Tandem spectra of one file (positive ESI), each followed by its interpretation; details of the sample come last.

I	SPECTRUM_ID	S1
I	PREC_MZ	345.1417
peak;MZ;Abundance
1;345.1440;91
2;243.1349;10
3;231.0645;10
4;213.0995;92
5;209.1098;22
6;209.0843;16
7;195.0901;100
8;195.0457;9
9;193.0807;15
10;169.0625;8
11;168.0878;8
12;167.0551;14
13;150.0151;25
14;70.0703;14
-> Ion C18H21N2O5+, likely [M+H]+ of C18H20N2O5; structure open. (p = 0.72). tR 517 s.
Ranked candidates for C18H20N2O5 [M+H]+: OC1COC(OCCc2nccc3c2[nH]c2ccccc23)C(O)C1O (in silico), p=13% | none of these, p=87%

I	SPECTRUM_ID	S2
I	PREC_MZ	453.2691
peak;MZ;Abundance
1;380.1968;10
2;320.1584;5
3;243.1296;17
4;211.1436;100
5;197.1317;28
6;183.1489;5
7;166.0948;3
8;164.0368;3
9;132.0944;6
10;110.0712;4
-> Ion formula probably C22H37N4O6+. (p = 0.68). tR 517 s.

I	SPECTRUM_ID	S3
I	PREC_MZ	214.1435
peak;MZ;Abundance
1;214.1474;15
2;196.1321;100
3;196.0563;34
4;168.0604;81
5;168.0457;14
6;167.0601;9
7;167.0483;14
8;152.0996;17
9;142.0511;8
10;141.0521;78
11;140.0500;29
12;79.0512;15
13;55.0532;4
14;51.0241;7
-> Ion formula probably C11H20NO3+. Some main peaks are unassigned, so the spectrum may be mixed. tR 518 s.

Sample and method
Source given for the study: vinegar
Mass spectrometer: Agilent 5977B,  TripleTOF5600
Material: commercial vinegar
Data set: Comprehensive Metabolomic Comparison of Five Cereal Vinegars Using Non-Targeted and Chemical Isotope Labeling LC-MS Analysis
